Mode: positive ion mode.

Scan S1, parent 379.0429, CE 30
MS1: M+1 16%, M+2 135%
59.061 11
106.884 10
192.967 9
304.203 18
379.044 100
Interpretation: Composition C15H16KO9+; not identified further. Another ion of the same compound would help confirm this. RT = 349 s

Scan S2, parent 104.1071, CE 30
58.065 5 C3H8N+ dimethyliminium
60.081 26 C3H10N+ protonated trimethylamine
62.929 14
87.044 1
104.107 100 precursor
Interpretation: [M]+ of C5H14NO, probably Choline, C[N+](C)(C)CCO. RT = 350 s.
Chance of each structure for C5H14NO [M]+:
- Choline, C[N+](C)(C)CCO (0.90)
- not listed (0.10)

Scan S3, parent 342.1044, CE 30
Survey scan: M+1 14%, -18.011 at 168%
82.065 24 C5H8N+
85.028 30 C4H5O2+
87.026 30 C4H7S+
114.037 24 C5H8NS+
132.048 100 C5H10NOS+
162.040 15 C6H12NS2+
176.043 13
180.051 48 C6H14NOS2+
207.065 12
208.069 29
Interpretation: Tentatively 4-(methylthio)butyldesulfoglucosinolate, CSCCCCC(=NO)SC1OC(CO)C(O)C(O)C1O (C12H23NO6S2, [M+H]+). RT = 350 s.
Chance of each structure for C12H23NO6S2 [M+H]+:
- 4-(methylthio)butyldesulfoglucosinolate, CSCCCCC(=NO)SC1OC(CO)C(O)C(O)C1O (0.66)
- not listed (0.34)

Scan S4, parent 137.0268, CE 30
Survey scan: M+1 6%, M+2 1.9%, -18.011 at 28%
55.018 88 C3H3O+ (loss of CH6O2S)
65.006 50 CH5OS+ (loss of C3H4O2)
73.029 100 C3H5O2+ (loss of CH4OS)
94.065 7
119.016 33 C4H7O2S+ (loss of H2O)
125.059 7
Interpretation: [M+H]+ of C4H8O3S, probably 3-methylsulfinylpropanoic acid, C[S+]([O-])CCC(=O)O. Likely class: Sulfoxides. RT = 351 s.
Chance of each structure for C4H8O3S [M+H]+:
- 3-methylsulfinylpropanoic acid, C[S+]([O-])CCC(=O)O (0.72)
- not listed (0.28)

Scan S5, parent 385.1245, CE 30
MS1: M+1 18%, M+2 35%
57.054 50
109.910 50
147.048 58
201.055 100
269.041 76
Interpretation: Composition C17H23N2O6S+; not identified further. What was isolated is the M+2 isotope of that ion. RT = 351 s

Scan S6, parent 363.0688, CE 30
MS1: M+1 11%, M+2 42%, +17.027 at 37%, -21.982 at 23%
119.049 6 C8H7O+
147.044 10 C9H7O2+ coumaroyl acylium
157.011 82 C4H6NaO5+
175.039 40 C10H7O3+
207.065 75 C11H11O4+ (piece *C(=O)C=Cc1cc(OC)c(O)c(OC)c1)
229.047 100 C11H10NaO4+
247.057 6 C11H12NaO5+
363.068 40 precursor
Interpretation: [M+Na]+ of C15H16O9, probably Sinapoyl malate, COc1cc(C=CC(=O)OC(CC(=O)O)C(=O)O)cc(OC)c1O. RT = 352 s.
Chance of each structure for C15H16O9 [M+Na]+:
- Sinapoyl malate, COc1cc(C=CC(=O)OC(CC(=O)O)C(=O)O)cc(OC)c1O (0.83)
- not listed (0.17)

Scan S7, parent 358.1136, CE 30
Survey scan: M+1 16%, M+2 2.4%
119.049 4
147.044 6 C9H7O2+
175.039 31 C10H7O3+
207.065 100 C11H11O4+
Interpretation: Tentatively Sinapoyl malate, COc1cc(C=CC(=O)OC(CC(=O)O)C(=O)O)cc(OC)c1O (C15H16O9, [M+NH4]+). RT = 352 s.
Chance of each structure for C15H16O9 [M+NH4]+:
- Sinapoyl malate, COc1cc(C=CC(=O)OC(CC(=O)O)C(=O)O)cc(OC)c1O (0.55)
- not listed (0.45)

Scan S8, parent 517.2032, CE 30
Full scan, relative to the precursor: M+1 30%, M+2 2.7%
85.029 6 C4H5O2+
130.065 100 C9H8N+
146.060 9 C9H8NO+
160.076 14 C10H10NO+
174.055 5 C10H8NO2+
260.093 5 C14H14NO4+
306.097 8 C15H16NO6+
307.105 38 C15H17NO6+•
338.123 28 C16H20NO7+
469.157 11 C21H27NO11+•
Interpretation: [M+NH4]+ of C22H29NO12; a weak lead is O=C(O)Cc1cn(C2OC(CO)C(O)C(O)C2OC2OC(CO)C(O)C(O)C2O)c2ccccc12 or something close to it. RT = 353 s

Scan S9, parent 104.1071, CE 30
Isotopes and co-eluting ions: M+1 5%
58.066 4 C3H8N+ (loss of C2H6O)
60.081 30 C3H10N+ (loss of C2H4O)
62.929 14
104.107 100 precursor
Interpretation: [M]+ of C5H14NO; probably Choline, C[N+](C)(C)CCO or a near isomer. Likely class: Organonitrogen compounds. RT = 353 s.
Chance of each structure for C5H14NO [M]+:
- Choline, C[N+](C)(C)CCO (0.46)
- not listed (0.54)

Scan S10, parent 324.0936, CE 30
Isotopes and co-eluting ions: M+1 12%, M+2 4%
82.065 9 C5H8N+
87.026 5 C4H7S+
130.069 6 C6H12NS+
162.041 100 C6H12NS2+
324.093 15 precursor
Interpretation: Ion formula probably C12H22NO5S2+. RT = 353 s

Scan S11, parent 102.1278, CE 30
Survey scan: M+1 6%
56.050 3
58.065 7 C3H8N+ (loss of C3H8)
60.045 1
72.081 3 C4H10N+ (loss of C2H6)
74.060 1
74.096 17 C4H12N+ (loss of C2H4)
84.044 1
84.081 8
85.029 2
102.128 100 precursor
Interpretation: Tentatively Triethylamine, CCN(CC)CC (C6H15N, [M+H]+). Likely class: Organonitrogen compounds. RT = 354 s.
Chance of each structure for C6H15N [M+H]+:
- Triethylamine, CCN(CC)CC (0.52)
- not listed (0.48)

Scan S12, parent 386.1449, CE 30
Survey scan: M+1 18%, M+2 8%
59.061 25
60.056 23
69.070 22 C5H9+
97.065 8 C6H9O+
115.075 100 C6H11O2+
189.112 64 C9H17O4+
194.899 4
207.065 8 C11H11O4+
218.042 5
291.718 4
Interpretation: Composition C17H24NO9+; not identified further. A better scan would help confirm this. RT = 354 s

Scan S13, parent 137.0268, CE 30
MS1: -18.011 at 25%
52.021 19
55.018 93 C3H3O+ (loss of CH6O2S)
65.006 31 CH5OS+ (loss of C3H4O2)
73.029 100 C3H5O2+ (loss of CH4OS)
84.988 22
94.065 23
105.065 20
119.016 41 C4H7O2S+ (loss of H2O)
Interpretation: [M+H]+ of C4H8O3S, probably 3-methylsulfinylpropanoic acid, C[S+]([O-])CCC(=O)O. Likely class: Sulfoxides. RT = 354 s.
Chance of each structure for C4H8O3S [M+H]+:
- 3-methylsulfinylpropanoic acid, C[S+]([O-])CCC(=O)O (0.71)
- not listed (0.29)

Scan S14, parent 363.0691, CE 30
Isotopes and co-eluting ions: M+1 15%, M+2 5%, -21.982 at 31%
119.049 5 C8H7O+
147.044 8 C9H7O2+ coumaroyl acylium
157.011 70 C4H6NaO5+
175.039 39 C10H7O3+
207.065 94 C11H11O4+ (piece *C(=O)C=Cc1cc(OC)c(O)c(OC)c1)
229.047 100 C11H10NaO4+
247.059 3
363.068 16 precursor
Interpretation: [M+Na]+ of C15H16O9, probably Sinapoyl malate, COc1cc(C=CC(=O)OC(CC(=O)O)C(=O)O)cc(OC)c1O. Likely class: Cinnamic acids and derivatives. RT = 356 s.
Chance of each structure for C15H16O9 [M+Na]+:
- Sinapoyl malate, COc1cc(C=CC(=O)OC(CC(=O)O)C(=O)O)cc(OC)c1O (0.83)
- not listed (0.17)

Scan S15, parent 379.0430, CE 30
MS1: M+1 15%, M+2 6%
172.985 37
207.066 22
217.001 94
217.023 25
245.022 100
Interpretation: Formula candidates: C10H18N2NaO8P2+, score 0.60. If right, neutral C10H18N2O8P2, [M+Na]+. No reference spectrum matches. RT = 357 s

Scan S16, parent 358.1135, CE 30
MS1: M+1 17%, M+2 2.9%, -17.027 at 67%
99.044 3
119.049 5 C8H7O+
147.044 7 C9H7O2+
161.096 4
175.039 37 C10H7O3+
207.065 100 C11H11O4+
Interpretation: Tentatively Sinapoyl malate, COc1cc(C=CC(=O)OC(CC(=O)O)C(=O)O)cc(OC)c1O (C15H16O9, [M+NH4]+). Likely class: Cinnamic acids and derivatives. RT = 358 s.
Chance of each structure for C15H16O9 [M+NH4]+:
- Sinapoyl malate, COc1cc(C=CC(=O)OC(CC(=O)O)C(=O)O)cc(OC)c1O (0.55)
- not listed (0.45)

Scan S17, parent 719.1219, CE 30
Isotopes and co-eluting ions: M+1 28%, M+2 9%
94.047 4
131.878 4
144.985 4
171.085 4
184.074 21 C9H12O4+•
213.971 30
263.208 4
378.379 4
379.042 100 C15H16KO9+
524.150 4
Interpretation: Likely formula C30H32O18 ([M+K]+, ion C30H32KO18+). Another ion of the same compound would help confirm this. RT = 359 s

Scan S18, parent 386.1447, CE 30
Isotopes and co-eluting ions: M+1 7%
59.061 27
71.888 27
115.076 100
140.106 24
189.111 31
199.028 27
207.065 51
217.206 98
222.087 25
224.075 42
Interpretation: Composition C17H24NO9+; not identified further. A better scan would help confirm this. RT = 359 s

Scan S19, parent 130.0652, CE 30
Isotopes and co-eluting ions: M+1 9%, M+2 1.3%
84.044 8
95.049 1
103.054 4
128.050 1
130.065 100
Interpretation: Ion formula probably C9H8N+. RT = 359 s

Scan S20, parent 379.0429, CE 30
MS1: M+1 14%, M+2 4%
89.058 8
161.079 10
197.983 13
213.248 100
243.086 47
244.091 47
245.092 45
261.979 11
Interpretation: Composition C15H16KO9+; not identified further. Another ion of the same compound would help confirm this. RT = 360 s

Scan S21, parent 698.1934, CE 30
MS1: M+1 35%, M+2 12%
175.039 15 C10H7O3+
207.065 100 C11H11O4+
Interpretation: Likely formula C30H32O18 ([M+NH4]+, ion C30H36NO18+). RT = 361 s

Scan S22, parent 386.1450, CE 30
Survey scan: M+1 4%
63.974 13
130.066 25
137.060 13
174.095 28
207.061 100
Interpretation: Composition C17H24NO9+; not identified further. Another ion of the same compound would help confirm this. Much of the strong signal is not assigned to this ion. RT = 363 s

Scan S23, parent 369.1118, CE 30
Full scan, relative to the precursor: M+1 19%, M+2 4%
71.990 4 C2H2NS+
85.029 14 C4H5O2+
130.065 98 C9H8N+ indolylmethyl (quinolinium)
156.068 6
162.037 10 C9H8NS+
173.030 7
174.037 32 C10H8NS+
189.048 7 C10H9N2S+
190.056 13 C10H10N2S+•
207.059 100 C10H11N2OS+ (piece *SC(Cc1c[nH]c2ccccc12)=NO)
Interpretation: [M+H]+ of C16H20N2O6S, probably 3-Indolylmethyldesulfoglucosinolate, OCC1OC(SC(Cc2c[nH]c3ccccc23)=NO)C(O)C(O)C1O. RT = 363 s.
Chance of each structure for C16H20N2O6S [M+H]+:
- 3-Indolylmethyldesulfoglucosinolate, OCC1OC(SC(Cc2c[nH]c3ccccc23)=NO)C(O)C(O)C1O (0.78)
- not listed (0.22)

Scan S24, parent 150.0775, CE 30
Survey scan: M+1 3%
68.050 1 C4H6N+ (loss of C2H2N4)
132.102 1
150.078 100 precursor
Interpretation: Likely formula C6H7N5 ([M+H]+, ion C6H8N5+). RT = 363 s

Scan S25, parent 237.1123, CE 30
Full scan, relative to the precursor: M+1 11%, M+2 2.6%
83.049 17 C5H7O+
85.028 100 C4H5O2+
125.060 30 C7H9O2+
135.081 36 C9H11O+
153.091 30 C9H13O2+ (loss of C4H4O2)
160.076 49
177.091 49 C11H13O2+ (loss of C2H4O2)
209.117 37 C12H17O3+ (loss of CO)
219.102 40 C13H15O3+ (loss of H2O)
237.112 20 precursor
Interpretation: Likely formula C13H16O4 ([M+H]+, ion C13H17O4+). RT = 365 s.
Chance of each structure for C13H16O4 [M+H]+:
- CC1(C)CC(=O)C2=C(C1)OC1OC(=O)CC21C (0.05)
- CC1(C)CC(=O)C2=C(C1)OC1(C)OC(=O)CC21 (0.05)
- not listed (0.90)

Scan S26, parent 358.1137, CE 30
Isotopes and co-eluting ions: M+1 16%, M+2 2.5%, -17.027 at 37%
119.049 5 C8H7O+
147.044 8 C9H7O2+
175.039 40 C10H7O3+
207.065 100 C11H11O4+
Interpretation: Tentatively Sinapoyl malate, COc1cc(C=CC(=O)OC(CC(=O)O)C(=O)O)cc(OC)c1O (C15H16O9, [M+NH4]+). RT = 365 s.
Chance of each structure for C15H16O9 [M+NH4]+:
- Sinapoyl malate, COc1cc(C=CC(=O)OC(CC(=O)O)C(=O)O)cc(OC)c1O (0.55)
- not listed (0.45)

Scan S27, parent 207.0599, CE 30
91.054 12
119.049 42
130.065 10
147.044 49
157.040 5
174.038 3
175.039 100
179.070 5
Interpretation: Small ions: 130.065 C9H8N+, 91.054 C7H7+. No formula scored well. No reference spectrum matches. The spectrum may be mixed. RT = 366 s

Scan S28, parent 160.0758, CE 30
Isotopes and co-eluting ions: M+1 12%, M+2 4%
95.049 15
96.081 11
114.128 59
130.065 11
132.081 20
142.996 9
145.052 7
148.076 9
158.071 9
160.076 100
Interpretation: Ion formula probably C10H10NO+. Possibly formed in the source. RT = 366 s

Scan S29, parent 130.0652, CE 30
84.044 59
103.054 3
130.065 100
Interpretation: Composition C9H8N+; not identified further. A better scan would help confirm this. The spectrum may be mixed. RT = 366 s

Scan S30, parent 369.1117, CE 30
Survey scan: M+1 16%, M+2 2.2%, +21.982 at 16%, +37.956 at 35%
85.029 11 C4H5O2+
130.065 67 C9H8N+ indolylmethyl (quinolinium)
156.068 4
162.037 8 C9H8NS+
173.029 4
174.037 23 C10H8NS+
189.049 5
190.056 10
207.059 100 C10H11N2OS+ (piece *SC(Cc1c[nH]c2ccccc12)=NO)
231.059 14 C12H11N2OS+
Interpretation: [M+H]+ of C16H20N2O6S, probably 3-Indolylmethyldesulfoglucosinolate, OCC1OC(SC(Cc2c[nH]c3ccccc23)=NO)C(O)C(O)C1O. RT = 366 s.
Chance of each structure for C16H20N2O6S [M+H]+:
- 3-Indolylmethyldesulfoglucosinolate, OCC1OC(SC(Cc2c[nH]c3ccccc23)=NO)C(O)C(O)C1O (0.78)
- not listed (0.22)

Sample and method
Organism: Arabidopsis thaliana
Instrument: Thermo Q Exactive HF hybrid Orbitrap
Method: HILIC amide, positive mode
Material: plant tissue
Project: Arabidopsis Nit1 knockout metabolomics
Accession: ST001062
